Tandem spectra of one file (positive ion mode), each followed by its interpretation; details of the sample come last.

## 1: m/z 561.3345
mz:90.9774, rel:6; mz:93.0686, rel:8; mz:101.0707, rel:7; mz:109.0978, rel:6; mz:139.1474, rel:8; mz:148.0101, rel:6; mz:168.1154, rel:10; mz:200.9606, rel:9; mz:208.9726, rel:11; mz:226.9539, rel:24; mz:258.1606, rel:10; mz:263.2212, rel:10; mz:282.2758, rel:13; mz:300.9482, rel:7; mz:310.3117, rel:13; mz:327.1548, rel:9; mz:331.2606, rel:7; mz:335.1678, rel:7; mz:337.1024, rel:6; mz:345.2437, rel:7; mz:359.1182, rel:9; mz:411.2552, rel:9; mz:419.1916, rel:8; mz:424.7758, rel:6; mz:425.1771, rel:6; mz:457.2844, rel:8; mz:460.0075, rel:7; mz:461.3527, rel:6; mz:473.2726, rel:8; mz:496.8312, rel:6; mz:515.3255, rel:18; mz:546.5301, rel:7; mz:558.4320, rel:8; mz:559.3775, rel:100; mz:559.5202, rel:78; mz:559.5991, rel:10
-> Mass differences fit CH2O2 to 515.3255. Fragments with one fitting formula: 139.1474 C10H19+, 101.0707 C4H9N2O+. No confident formula. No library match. It comes off at 10.1 min.

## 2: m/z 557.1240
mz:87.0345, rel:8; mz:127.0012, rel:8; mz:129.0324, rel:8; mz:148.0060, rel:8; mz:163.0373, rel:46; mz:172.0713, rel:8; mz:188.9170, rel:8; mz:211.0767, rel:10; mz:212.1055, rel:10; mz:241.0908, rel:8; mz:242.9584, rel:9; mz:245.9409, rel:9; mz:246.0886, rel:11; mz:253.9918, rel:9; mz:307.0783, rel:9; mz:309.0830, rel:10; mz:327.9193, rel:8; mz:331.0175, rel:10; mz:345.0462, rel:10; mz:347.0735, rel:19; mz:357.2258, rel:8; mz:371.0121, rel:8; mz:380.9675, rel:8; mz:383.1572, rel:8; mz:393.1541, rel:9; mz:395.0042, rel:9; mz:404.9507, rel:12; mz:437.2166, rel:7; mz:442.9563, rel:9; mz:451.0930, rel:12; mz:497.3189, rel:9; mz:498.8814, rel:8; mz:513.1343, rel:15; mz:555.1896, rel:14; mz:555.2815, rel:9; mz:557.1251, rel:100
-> Tentative composition C25H26NaO13+. A better scan would help confirm this. It comes off at 3.0 min.
Peaks:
  557.1251 C25H26NaO13+ precursor
  513.1343 C24H26NaO11+ (CO2 lost)
  345.0462 C13H13O11+
  309.0830 C11H17O10+
  242.9584 C2H4NaO12+
  241.0908 C8H17O8+
  211.0767 C14H11O2+
  163.0373 C7H8NaO3+
  127.0012 C3H4NaO4+

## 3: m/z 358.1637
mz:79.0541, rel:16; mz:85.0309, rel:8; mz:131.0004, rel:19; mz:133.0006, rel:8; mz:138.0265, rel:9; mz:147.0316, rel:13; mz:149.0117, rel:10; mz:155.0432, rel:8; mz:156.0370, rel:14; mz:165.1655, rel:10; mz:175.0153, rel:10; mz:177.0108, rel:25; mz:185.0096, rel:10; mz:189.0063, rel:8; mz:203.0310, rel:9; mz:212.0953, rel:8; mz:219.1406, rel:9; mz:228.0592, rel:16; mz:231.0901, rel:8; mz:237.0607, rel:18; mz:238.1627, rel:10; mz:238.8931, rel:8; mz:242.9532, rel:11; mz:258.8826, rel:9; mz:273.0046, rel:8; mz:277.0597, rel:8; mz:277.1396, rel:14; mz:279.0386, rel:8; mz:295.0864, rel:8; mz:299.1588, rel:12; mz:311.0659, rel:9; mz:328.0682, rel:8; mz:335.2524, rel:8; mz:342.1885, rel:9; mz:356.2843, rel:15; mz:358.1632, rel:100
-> Fragments with one fitting formula: 79.0541 C6H7+. No confident formula. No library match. It comes off at 5.1 min.

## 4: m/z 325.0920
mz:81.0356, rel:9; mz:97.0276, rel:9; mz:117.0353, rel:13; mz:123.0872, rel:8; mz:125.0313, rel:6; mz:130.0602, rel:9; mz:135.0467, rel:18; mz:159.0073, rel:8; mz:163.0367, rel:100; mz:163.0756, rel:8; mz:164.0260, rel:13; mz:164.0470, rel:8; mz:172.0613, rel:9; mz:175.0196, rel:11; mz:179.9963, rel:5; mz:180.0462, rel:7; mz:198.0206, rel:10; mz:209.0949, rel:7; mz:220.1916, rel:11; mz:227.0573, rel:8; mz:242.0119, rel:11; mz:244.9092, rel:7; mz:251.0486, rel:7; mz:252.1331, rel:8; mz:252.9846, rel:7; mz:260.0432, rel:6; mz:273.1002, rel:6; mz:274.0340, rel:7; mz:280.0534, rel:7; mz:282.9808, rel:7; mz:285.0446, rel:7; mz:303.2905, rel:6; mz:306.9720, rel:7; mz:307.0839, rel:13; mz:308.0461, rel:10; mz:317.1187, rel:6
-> Tentative composition C15H17O8+. A better scan would help confirm this. Much of the strong signal is not assigned to this ion. It comes off at 1.7 min.

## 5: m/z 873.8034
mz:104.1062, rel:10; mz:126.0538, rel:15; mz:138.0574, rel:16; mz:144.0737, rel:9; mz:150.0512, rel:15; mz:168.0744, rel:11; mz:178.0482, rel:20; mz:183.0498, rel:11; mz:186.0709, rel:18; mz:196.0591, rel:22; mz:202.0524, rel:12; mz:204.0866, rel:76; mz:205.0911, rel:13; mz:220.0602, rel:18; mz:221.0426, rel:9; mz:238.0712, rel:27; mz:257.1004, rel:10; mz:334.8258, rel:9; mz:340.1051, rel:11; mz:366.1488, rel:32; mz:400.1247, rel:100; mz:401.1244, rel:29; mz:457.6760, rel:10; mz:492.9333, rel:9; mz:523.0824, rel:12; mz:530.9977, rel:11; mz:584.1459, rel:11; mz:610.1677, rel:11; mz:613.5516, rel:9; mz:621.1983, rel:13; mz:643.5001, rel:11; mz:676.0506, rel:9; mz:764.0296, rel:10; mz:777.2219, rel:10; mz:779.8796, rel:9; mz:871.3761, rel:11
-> Fragments with one fitting formula: 104.1062 C5H14NO+. No confident formula. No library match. It comes off at 2.2 min.

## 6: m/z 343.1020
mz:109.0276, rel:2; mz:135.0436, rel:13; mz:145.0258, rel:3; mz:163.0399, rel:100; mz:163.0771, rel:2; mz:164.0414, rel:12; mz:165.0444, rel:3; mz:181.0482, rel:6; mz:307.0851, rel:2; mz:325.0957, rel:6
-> Tentative composition C15H19O9+. Another ion of the same compound would help confirm this. It comes off at 1.7 min.
Peaks:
  181.0482 C9H9O4+ (C6H10O5 lost)
  163.0399 C9H7O3+ (C6H12O6 lost)
  135.0436 C8H7O2+

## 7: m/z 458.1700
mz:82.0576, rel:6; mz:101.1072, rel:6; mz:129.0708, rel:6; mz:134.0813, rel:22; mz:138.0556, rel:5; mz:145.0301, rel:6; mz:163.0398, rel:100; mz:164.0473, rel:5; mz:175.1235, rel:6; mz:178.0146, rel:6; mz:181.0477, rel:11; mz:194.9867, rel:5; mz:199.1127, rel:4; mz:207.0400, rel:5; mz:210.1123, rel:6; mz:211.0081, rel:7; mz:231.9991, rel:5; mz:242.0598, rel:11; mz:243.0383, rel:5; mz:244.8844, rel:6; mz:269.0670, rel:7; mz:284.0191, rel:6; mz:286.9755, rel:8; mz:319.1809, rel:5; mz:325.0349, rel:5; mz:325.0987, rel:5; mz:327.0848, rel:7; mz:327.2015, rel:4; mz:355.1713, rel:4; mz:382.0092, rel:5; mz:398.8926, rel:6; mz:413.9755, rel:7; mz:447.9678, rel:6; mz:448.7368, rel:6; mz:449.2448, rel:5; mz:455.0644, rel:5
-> Fragments with one fitting formula: 134.0813 C5H12NO3+, 129.0708 C10H9+, 101.1072 C5H13N2+. No confident formula. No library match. It comes off at 1.6 min.

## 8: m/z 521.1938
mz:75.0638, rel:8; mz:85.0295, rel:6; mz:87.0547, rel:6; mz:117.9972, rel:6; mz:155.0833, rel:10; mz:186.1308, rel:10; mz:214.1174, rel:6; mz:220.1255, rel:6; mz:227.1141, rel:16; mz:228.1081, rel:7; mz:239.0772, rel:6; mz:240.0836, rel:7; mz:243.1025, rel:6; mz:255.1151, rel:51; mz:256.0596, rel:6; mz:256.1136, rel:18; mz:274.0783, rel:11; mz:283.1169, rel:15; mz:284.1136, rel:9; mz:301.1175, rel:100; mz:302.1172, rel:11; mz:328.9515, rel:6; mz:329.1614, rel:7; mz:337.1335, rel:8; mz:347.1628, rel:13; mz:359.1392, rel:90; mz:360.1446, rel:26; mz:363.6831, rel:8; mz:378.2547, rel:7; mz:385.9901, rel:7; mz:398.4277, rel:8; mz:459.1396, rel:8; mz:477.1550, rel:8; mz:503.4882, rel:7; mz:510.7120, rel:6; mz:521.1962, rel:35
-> Mass differences fit C6H10O5 to 359.1392. Fragments with one fitting formula: 87.0547 C3H7N2O+, 85.0295 C4H5O2+. No confident formula. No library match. It comes off at 3.2 min.

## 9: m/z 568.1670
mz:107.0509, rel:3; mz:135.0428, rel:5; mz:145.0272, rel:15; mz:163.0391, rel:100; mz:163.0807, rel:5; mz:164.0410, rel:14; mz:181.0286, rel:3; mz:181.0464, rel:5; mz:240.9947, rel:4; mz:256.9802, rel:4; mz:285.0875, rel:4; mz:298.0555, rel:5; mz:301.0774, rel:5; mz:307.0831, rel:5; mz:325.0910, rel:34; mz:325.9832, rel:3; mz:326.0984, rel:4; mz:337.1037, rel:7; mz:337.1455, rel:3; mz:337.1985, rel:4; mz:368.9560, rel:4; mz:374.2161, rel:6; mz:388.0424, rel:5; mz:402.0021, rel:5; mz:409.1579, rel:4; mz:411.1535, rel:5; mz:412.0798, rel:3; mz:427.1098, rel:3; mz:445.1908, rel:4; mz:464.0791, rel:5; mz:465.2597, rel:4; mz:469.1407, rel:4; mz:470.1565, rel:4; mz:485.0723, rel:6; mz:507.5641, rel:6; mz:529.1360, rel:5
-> Likely formula C25H26O14 ([M+NH4]+, ion C25H30NO14+). It comes off at 3.0 min.
Peaks:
  464.0791 C20H18NO12+ (C5H12O2 lost)
  325.0910 C15H17O8+
  307.0831 C15H15O7+
  301.0774 C9H17O11+
  298.0555 C12H12NO8+
  163.0391 C9H7O3+
  145.0272 C9H5O2+
  135.0428 C8H7O2+

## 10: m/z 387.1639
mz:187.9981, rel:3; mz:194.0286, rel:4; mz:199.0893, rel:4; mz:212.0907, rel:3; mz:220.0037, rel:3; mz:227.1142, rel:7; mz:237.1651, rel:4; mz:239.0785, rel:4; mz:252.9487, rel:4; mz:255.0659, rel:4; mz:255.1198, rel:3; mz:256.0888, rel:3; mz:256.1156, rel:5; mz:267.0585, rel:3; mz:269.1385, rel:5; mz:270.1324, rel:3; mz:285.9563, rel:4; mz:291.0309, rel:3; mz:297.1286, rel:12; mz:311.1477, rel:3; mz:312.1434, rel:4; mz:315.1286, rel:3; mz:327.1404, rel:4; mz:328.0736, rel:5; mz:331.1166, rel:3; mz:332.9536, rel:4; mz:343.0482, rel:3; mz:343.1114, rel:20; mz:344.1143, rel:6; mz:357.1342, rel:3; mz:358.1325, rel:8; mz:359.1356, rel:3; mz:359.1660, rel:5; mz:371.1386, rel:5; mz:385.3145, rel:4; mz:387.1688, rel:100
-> Mass differences fit CO to 359.1660, C2H4O2 to 327.1404, C5H8O4 to 255.1198. No confident formula. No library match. It comes off at 4.2 min.

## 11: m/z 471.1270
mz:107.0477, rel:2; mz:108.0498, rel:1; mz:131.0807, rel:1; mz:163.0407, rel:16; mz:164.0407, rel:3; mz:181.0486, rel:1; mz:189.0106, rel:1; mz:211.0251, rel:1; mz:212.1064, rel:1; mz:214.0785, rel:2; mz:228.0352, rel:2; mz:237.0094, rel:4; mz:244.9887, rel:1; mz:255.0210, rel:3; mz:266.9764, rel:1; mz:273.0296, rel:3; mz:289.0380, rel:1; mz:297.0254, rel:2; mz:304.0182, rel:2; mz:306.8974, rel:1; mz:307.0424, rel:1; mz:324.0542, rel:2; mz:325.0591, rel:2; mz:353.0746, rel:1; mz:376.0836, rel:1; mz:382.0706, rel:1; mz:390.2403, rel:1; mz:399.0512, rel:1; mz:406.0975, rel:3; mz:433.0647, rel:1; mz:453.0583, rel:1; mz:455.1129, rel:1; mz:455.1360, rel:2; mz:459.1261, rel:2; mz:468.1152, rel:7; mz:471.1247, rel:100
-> Tentative composition C22H24NaO10+. Another ion of the same compound would help confirm this. It comes off at 2.7 min.

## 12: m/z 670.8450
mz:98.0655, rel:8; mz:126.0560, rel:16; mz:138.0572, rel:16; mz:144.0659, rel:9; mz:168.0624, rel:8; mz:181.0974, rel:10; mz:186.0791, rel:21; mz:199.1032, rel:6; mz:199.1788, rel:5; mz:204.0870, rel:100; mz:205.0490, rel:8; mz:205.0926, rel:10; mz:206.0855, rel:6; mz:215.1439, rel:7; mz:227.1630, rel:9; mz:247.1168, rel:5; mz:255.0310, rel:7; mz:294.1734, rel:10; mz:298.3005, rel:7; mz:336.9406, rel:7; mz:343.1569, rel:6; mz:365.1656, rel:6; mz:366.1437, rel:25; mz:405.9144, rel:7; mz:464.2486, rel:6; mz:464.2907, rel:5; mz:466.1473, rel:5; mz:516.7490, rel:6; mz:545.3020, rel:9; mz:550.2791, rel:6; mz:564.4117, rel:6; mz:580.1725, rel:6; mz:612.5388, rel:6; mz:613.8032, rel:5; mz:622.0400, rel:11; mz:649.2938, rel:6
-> Fragments with one fitting formula: 144.0659 C6H10NO3+, 126.0560 C6H8NO2+. No confident formula. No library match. It comes off at 2.6 min.

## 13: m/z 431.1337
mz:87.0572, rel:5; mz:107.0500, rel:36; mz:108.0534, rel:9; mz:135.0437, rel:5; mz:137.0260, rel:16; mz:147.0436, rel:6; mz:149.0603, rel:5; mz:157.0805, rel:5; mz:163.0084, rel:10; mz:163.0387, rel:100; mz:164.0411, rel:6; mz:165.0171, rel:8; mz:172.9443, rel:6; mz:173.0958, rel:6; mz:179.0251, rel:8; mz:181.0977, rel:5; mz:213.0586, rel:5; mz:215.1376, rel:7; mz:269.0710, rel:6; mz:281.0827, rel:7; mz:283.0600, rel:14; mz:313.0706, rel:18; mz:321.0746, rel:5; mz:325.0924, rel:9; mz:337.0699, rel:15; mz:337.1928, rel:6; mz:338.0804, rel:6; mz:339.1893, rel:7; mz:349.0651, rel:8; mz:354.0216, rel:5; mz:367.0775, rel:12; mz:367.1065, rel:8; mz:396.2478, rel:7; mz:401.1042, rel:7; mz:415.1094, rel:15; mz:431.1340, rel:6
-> Tentative composition C22H23O9+. It comes off at 2.7 min.
Peaks:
  431.1340 C22H23O9+ precursor
  337.0699 C19H13O6+ (C3H10O3 lost)
  325.0924 C15H17O8+ (C7H6O lost)
  321.0746 C19H13O5+ (C3H10O4 lost)
  313.0706 C17H13O6+ (C5H10O3 lost)
  283.0600 C16H11O5+ (C6H12O4 lost)
  281.0827 C17H13O4+ (C5H10O5 lost)
  173.0958 C12H13O+
  165.0171 C8H5O4+
  163.0387 C9H7O3+
  149.0603 C9H9O2+
  147.0436 C9H7O2+
  135.0437 C8H7O2+
  107.0500 C7H7O+

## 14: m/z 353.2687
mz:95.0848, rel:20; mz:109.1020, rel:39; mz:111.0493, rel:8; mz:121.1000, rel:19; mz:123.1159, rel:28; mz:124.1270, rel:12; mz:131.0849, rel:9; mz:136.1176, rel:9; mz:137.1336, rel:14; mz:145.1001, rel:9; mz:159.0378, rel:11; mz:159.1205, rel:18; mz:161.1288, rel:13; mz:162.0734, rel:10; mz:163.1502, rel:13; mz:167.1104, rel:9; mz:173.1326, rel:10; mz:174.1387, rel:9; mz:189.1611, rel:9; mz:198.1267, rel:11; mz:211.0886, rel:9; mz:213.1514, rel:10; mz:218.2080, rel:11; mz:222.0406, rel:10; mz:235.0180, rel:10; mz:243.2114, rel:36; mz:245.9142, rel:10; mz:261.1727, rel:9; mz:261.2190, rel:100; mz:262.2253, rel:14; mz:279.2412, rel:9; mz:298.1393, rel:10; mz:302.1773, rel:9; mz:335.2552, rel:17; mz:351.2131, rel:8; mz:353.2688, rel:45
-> Composition C21H37O4+; not identified further. It comes off at 5.1 min.

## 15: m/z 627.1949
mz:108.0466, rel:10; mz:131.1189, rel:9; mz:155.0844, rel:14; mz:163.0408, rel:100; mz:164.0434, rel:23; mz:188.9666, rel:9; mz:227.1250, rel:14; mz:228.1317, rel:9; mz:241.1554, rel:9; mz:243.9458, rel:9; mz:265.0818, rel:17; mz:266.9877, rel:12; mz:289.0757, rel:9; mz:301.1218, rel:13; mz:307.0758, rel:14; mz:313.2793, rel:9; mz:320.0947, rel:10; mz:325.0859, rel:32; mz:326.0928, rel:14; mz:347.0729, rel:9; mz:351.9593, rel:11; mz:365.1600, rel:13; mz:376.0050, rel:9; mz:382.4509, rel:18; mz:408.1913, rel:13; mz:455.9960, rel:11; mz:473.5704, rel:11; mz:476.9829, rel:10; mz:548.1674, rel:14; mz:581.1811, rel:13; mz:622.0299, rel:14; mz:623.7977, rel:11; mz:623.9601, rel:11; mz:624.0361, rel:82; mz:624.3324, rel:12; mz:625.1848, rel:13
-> Tentative composition C28H35O16+. Much of the strong signal is not assigned to this ion. It comes off at 2.5 min.

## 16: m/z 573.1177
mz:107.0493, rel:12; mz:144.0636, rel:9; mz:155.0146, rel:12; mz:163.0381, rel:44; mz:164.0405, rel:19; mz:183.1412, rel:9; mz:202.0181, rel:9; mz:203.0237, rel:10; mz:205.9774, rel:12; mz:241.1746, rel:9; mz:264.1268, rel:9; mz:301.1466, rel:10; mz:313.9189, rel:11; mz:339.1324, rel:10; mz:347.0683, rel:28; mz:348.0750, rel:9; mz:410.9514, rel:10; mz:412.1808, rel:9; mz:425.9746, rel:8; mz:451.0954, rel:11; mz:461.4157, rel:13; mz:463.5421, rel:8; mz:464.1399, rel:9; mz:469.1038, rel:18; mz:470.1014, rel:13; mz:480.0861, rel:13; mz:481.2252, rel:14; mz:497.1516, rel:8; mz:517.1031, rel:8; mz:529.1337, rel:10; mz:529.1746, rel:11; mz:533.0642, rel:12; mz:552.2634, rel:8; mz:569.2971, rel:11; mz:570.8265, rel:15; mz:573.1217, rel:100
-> Tentative composition C25H26NaO14+. A better scan would help confirm this. It comes off at 3.0 min.

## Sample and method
Species: Homo sapiens
Acquired on: impact
Time: day 6
Extract: ethanol-water (9:1)
Method: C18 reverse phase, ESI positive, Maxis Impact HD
Clinical group: healthy
Material: feces
Study: Malawi Legume Study
MassIVE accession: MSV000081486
